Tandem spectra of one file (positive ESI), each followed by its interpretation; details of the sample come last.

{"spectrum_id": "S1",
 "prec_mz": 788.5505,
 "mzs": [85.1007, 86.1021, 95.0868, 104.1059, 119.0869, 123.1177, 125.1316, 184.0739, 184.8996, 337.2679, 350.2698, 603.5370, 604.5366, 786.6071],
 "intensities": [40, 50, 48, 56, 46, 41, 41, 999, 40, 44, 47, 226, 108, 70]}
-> Ion formula probably C42H79NO10P+. Estimated probability 0.81. Retention time: 8.5 min.

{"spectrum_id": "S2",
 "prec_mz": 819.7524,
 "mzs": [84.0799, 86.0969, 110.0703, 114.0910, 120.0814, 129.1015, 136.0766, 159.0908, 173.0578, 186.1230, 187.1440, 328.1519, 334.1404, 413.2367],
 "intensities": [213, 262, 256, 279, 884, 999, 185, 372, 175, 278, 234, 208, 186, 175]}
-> Low-mass fragments fit 120.0814 C8H10N+, 86.0969 C5H12N+, 84.0799 C5H10N+. Formula: undetermined. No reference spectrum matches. Retention time: 4.7 min.

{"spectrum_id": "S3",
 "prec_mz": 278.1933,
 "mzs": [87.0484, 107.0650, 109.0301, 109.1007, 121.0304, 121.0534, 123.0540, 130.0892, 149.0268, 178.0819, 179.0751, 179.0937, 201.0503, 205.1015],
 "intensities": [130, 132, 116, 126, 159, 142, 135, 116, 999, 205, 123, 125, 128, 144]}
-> Ion formula probably C20H24N+. This scan alone may not settle the call. Some main peaks are unassigned, so the spectrum may be mixed. Retention time: 9.8 min.

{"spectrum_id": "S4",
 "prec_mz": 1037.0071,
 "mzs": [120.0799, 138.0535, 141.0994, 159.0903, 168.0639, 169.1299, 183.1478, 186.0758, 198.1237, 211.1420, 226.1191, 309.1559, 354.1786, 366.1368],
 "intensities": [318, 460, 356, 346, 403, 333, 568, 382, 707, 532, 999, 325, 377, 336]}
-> Formula: undetermined. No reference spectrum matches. Retention time: 5.0 min.

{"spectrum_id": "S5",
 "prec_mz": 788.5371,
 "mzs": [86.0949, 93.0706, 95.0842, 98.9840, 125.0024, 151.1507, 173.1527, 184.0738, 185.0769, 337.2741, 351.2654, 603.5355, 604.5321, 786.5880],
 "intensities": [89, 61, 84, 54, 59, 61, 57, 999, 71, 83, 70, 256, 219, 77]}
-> Low-mass fragments fit 93.0706 C7H9+. Formula: undetermined. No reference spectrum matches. Retention time: 8.3 min.

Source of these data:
Source: Homo sapiens
Acquired on: maXis
Method: RPLC positive mode, maXis impact HD
Material: breast milk
Study: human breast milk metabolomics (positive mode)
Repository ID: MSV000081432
